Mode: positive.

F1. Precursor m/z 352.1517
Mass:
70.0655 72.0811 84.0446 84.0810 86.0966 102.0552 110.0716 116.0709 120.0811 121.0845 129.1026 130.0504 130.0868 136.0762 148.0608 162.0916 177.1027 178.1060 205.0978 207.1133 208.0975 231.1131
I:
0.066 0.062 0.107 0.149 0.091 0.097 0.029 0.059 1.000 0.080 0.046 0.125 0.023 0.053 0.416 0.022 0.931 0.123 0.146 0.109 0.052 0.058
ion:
[C4H8N+] [C4H10N+] [C4H6NO+] [C5H10N+] [C5H12N+] [C4H8NO2+] - [C5H10NO2+] [C8H10N+] - [C6H13N2O+] [C5H8NO3+] - [C8H10NO+] [C5H10NO4+] - [C10H13N2O+] - [C11H13N2O2+] [C11H15N2O2+] [C11H14NO3+] [C13H15N2O2+]
Assignment: Tentatively Gly-Phe-Glu, NCC(=O)NC(Cc1ccccc1)C(=O)NC(CCC(=O)O)C(=O)O or a related isomer (C16H21N3O6, [M+H]+). Confidence 0.64.
Chance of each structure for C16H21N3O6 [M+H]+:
  Gly-Phe-Glu, NCC(=O)NC(Cc1ccccc1)C(=O)NC(CCC(=O)O)C(=O)O, p=0.64
  Phe-Gly-Glu, NC(Cc1ccccc1)C(=O)NCC(=O)NC(CCC(=O)O)C(=O)O, p=0.03
  none of these, p=0.33

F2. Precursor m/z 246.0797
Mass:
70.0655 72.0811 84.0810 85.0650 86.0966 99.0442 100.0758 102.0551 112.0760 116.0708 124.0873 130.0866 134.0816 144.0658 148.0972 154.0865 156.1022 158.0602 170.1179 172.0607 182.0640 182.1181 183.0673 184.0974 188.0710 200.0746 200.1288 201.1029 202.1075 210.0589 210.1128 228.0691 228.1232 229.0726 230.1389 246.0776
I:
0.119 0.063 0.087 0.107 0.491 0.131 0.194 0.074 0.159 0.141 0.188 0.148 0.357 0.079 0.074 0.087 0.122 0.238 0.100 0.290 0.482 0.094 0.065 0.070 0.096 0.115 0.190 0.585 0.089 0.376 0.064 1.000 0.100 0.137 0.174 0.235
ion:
[C4H8N+] [C4H10N+] [C5H10N+] [C5H9O+] [C5H12N+] [C5H7O2+] [C5H10NO+] [C4H8NO2+] [C6H10NO+] [C5H10NO2+] - [C6H12NO2+] [C5H12NO3+] [C6H10NO3+] [C6H14NO3+ (C4H2OS lost)] [C8H12NO2+ (C2H4O2S lost)] [C8H14NO2+ (C2H2O2S lost)] [C10H8NO+ (H8O3S lost)] [C9H16NO2+ (CO2S lost)] [C7H10NO4+ (C3H6S lost)] [C9H12NOS+ (CH2O2 + H2O lost)] [C10H16NO2+ (O2S lost)] - [C9H14NO3+ (CH2OS lost)] - [C9H14NO2S+ (CH2O2 lost)] - - - [C10H12NO2S+ (2 H2O lost)] - [C10H14NO3S+ (H2O lost)] - - - [C10H16NO4S+ precursor]
Assignment: Ion formula probably C10H16NO4S+. Confidence 0.78.

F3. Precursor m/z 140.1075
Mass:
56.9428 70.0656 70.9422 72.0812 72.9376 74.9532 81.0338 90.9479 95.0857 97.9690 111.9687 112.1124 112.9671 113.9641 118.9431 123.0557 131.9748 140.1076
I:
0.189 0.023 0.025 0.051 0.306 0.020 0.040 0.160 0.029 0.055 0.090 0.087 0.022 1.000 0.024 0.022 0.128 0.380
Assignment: Ion formula probably C8H14NO+. Another ion of the same compound would help confirm this. Some main peaks are unassigned, so the spectrum may be mixed.

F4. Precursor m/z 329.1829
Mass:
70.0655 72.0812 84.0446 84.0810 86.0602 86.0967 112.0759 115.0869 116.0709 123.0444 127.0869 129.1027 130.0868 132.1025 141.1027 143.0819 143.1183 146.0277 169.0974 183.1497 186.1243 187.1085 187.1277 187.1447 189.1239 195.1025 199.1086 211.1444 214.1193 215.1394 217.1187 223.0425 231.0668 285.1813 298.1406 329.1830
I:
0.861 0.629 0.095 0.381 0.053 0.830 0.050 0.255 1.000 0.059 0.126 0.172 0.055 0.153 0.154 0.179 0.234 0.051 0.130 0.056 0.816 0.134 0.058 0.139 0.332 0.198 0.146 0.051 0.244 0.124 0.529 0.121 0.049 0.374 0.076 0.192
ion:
[C4H8N+] [C4H10N+] [C4H6NO+] [C5H10N+] [C4H8NO+] [C5H12N+] [C6H10NO+] [C5H11N2O+] [C5H10NO2+] [C7H7O2+] [C6H11N2O+] [C6H13N2O+] [C6H12NO2+] [C6H14NO2+] [C7H13N2O+] [C6H11N2O2+] [C7H15N2O+] - [C8H13N2O2+] [C10H19N2O+] [C8H16N3O2+] [C8H15N2O3+] - [C9H19N2O2+] [C8H17N2O3+] [C11H15O3+] [C9H15N2O3+] [C11H19N2O2+] [C9H16N3O3+] [C10H19N2O3+] [C9H17N2O4+] - - - [C13H20N3O5+ (CH5N lost)] [C14H25N4O5+ precursor]
Assignment: Tentatively Asn-Val-Pro, CC(C)C(NC(=O)C(N)CC(N)=O)C(=O)N1CCCC1C(=O)O or a related isomer (C14H24N4O5, [M+H]+). Confidence 0.64.
Chance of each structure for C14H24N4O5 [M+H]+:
  Asn-Val-Pro, CC(C)C(NC(=O)C(N)CC(N)=O)C(=O)N1CCCC1C(=O)O, p=0.64
  none of these, p=0.36

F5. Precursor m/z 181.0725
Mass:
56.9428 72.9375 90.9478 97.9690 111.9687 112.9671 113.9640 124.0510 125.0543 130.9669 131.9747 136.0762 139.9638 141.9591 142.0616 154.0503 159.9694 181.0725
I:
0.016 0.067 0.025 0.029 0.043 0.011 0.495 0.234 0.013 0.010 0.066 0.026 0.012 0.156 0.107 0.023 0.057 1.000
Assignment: Ion formula C7H9N4O2+; adduct and structure open.

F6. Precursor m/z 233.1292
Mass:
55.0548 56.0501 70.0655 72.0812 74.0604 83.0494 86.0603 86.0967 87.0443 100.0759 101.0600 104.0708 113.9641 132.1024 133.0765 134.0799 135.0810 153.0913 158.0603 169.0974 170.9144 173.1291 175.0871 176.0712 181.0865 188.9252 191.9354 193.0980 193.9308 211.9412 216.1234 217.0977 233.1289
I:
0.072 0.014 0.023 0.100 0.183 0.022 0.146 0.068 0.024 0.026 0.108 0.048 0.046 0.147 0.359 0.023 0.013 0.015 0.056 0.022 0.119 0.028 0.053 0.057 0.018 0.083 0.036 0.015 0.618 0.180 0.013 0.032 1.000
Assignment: Ion formula probably C13H17N2O2+. The call may need more than this one scan.

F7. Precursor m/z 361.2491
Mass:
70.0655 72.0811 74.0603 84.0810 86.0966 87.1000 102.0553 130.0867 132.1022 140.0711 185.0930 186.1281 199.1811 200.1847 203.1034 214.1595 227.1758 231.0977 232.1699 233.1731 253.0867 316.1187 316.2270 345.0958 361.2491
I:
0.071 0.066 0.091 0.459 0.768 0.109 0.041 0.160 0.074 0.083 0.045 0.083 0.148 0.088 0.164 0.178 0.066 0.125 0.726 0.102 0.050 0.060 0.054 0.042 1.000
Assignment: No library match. Candidate ion formulas, none certain: C21H33N2O3+, score 0.45. Small ions: 140.0711 C7H10NO2+, 132.1022 C6H14NO2+, 130.0867 C6H12NO2+, 102.0553 C4H8NO2+, 86.0966 C5H12N+, 84.0810 C5H10N+, 74.0603 C3H8NO+, 72.0811 C4H10N+, 70.0655 C4H8N+. Commonly read as 86.0966 (leucine or isoleucine immonium), 84.0810 (lysine or pipecolate immonium), though other structures fit.

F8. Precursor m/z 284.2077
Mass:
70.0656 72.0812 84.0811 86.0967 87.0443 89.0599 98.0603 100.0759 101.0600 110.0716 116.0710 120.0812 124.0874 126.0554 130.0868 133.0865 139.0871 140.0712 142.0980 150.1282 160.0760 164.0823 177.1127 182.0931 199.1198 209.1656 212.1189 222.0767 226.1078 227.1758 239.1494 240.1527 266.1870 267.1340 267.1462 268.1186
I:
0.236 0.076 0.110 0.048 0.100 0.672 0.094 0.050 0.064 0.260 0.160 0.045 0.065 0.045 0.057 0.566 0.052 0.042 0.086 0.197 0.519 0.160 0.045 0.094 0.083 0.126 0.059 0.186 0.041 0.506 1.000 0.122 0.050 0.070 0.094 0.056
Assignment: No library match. No confident formula. Neutral losses: C2H7N to 239.1494. Small ions: 142.0980 C6H12N3O+, 139.0871 C7H11N2O+, 124.0874 C6H10N3+, 110.0716 C5H8N3+, 84.0811 C5H10N+, 72.0812 C4H10N+, 70.0656 C4H8N+. Commonly read as 110.0716 (histidine immonium), 70.0656 (proline immonium), though other structures fit.

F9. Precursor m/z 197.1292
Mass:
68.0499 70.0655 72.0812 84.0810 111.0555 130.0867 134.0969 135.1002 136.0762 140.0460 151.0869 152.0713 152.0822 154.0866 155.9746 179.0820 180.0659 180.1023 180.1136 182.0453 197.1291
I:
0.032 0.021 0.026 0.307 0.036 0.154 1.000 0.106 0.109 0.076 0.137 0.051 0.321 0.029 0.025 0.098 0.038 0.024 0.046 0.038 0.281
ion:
- - - [C5H10N+] - [C6H12NO2+ (C4H5N lost)] [C9H12N+ (CH5NO2 lost)] - [C8H10NO+ (C2H7NO lost)] - [C8H11N2O+ (C2H6O lost)] [C8H10NO2+ (C2H7N lost)] - - - - - - - - [C10H17N2O2+ precursor]
Assignment: [M+H]+ of C10H16N2O2; best candidate, uncertain: alpha-Amino-1H-pyrrole-1-hexanoic acid, NC(CCCCn1cccc1)C(=O)O. Confidence 0.64.
Chance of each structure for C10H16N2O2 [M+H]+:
  alpha-Amino-1H-pyrrole-1-hexanoic acid, NC(CCCCn1cccc1)C(=O)O, p=0.64
  none of these, p=0.36

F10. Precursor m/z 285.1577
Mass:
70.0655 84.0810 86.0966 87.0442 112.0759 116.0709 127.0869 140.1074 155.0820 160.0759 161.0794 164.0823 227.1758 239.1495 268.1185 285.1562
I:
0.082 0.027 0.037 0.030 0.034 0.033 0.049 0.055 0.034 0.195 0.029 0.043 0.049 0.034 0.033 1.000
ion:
[C4H8N+] [C5H10N+] [C5H12N+] [C4H7O2+] [C6H10NO+] [C5H10NO2+] [C6H11N2O+] [C8H14NO+] [C7H11N2O2+] [C10H10NO+] - [C8H10N3O+] - - - [C12H21N4O4+ precursor]
Assignment: Ion formula probably C12H21N4O4+. Confidence 0.59.

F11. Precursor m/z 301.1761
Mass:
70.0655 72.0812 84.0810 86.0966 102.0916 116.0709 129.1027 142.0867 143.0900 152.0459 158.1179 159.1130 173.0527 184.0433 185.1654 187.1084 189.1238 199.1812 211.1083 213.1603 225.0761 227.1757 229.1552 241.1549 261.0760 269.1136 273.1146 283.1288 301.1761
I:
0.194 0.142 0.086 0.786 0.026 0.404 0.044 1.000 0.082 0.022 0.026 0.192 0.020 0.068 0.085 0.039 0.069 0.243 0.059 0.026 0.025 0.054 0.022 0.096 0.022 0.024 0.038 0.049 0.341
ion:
[C4H8N+] [C4H10N+] [C5H10N+] [C5H12N+] - [C5H10NO2+] [C6H13N2O+] [C7H12NO2+] - - - [C7H15N2O2+] - - [C10H21N2O+] - [C8H17N2O3+] [C11H23N2O+] [C10H15N2O3+ (C4H10O2 lost)] - - [C12H23N2O2+ (C2H2O3 lost)] - [C12H21N2O3+ (C2H4O2 lost)] - - - - [C14H25N2O5+ precursor]
Assignment: Likely formula C14H24N2O5 ([M+H]+, ion C14H25N2O5+). Confidence 0.74.

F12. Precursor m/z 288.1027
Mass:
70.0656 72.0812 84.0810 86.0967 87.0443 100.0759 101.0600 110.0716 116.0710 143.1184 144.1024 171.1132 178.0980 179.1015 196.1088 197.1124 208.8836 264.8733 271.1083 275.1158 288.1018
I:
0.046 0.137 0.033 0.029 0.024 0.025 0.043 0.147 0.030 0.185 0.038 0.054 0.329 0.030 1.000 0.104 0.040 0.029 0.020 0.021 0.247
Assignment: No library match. No confident formula. Small ions: 171.1132 C8H15N2O2+, 143.1184 C7H15N2O+, 110.0716 C5H8N3+, 72.0812 C4H10N+.

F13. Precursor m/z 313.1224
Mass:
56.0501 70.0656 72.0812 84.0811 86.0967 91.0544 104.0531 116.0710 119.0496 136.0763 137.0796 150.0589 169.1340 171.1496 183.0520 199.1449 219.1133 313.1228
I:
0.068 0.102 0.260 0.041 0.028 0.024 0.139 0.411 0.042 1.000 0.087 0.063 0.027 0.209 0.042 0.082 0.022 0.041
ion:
[C3H6N+] [C4H8N+] [C4H10N+] [C5H10N+] - - [C4H10NS+] [C5H10NO2+] [C8H7O+] [C8H10NO+] - [C5H12NO2S+] - - - [C10H19N2O2+] - [C14H21N2O4S+ precursor]
Assignment: [M+H]+ of C14H20N2O4S; probably Tyr-Met, CSCCC(NC(=O)C(N)Cc1ccc(O)cc1)C(=O)O or a near isomer. Confidence 0.72.
Chance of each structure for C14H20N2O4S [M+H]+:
  Tyr-Met, CSCCC(NC(=O)C(N)Cc1ccc(O)cc1)C(=O)O, p=0.72
  Methionyl-tyrosine, CSCCC(N)C(=O)NC(Cc1ccc(O)cc1)C(=O)O, p=0.05
  none of these, p=0.23

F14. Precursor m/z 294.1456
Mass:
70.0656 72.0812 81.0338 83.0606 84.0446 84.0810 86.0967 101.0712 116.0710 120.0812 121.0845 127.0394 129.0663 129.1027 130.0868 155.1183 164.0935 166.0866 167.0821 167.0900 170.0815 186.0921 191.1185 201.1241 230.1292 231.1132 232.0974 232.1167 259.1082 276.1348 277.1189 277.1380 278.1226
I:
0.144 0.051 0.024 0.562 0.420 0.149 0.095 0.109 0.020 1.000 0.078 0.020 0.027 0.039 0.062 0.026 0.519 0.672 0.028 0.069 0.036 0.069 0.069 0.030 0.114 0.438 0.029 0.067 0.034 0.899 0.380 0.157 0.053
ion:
[C4H8N+] [C4H10N+] - [C4H7N2+] [C4H6NO+] [C5H10N+] [C5H12N+] [C4H9N2O+] - [C8H10N+] - - - - [C6H12NO2+] - - [C9H12NO2+] - - - [C12H12NO+] [C11H15N2O+] - [C13H16N3O+ (CH2O2 + H2O lost)] [C13H15N2O2+ (CH5NO2 lost)] - - - [C14H18N3O3+ (H2O lost)] [C14H17N2O4+ (NH3 lost)] - -
Assignment: Tentatively Gln-Phe, NC(=O)CCC(N)C(=O)NC(Cc1ccccc1)C(=O)O or a related isomer (C14H19N3O4, [M+H]+). Class: Carboxylic acids and derivatives. Confidence 0.52.
Chance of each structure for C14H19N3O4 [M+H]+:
  Gln-Phe, NC(=O)CCC(N)C(=O)NC(Cc1ccccc1)C(=O)O, p=0.39
  none of these, p=0.61

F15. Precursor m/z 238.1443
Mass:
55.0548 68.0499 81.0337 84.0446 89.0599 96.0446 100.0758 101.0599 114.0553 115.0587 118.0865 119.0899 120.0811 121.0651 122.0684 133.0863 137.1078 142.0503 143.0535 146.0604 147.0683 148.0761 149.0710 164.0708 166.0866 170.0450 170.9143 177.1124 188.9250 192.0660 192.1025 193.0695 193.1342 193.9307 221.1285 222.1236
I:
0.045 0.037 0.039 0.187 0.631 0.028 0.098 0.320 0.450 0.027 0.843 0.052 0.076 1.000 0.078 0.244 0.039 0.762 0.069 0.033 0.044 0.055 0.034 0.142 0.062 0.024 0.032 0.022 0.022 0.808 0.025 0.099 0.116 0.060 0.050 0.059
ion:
[C4H7+] - - [C4H6NO+] - - [C5H10NO+] [C5H9O2+] [C5H8NO2+] - [C5H12NO2+] - [C8H10N+] [C8H9O+] - - - [C6H8NO3+ (C7H12 lost)] - - - [C9H10NO+ (C4H10O2 lost)] - [C9H10NO2+ (C4H10O lost)] [C9H12NO2+ (C4H8O lost)] - - - - - - - - - - -
Assignment: Likely formula C13H19NO3 ([M+H]+, ion C13H20NO3+). Confidence 0.76.

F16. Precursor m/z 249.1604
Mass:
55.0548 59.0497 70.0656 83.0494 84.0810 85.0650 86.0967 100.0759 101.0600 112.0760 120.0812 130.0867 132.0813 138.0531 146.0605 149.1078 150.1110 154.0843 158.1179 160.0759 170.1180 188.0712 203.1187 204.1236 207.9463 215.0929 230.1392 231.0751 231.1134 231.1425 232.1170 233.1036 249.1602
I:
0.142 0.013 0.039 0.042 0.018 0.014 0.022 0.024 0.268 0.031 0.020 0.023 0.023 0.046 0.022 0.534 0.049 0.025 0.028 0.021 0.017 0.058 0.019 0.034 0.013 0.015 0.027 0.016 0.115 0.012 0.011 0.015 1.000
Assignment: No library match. Candidate ion formulas, none certain: C14H21N2O2+, score 0.18. Small ions: 149.1078 C9H13N2+, 112.0760 C6H10NO+, 101.0600 C5H9O2+, 83.0494 C5H7O+, 70.0656 C4H8N+, 55.0548 C4H7+.
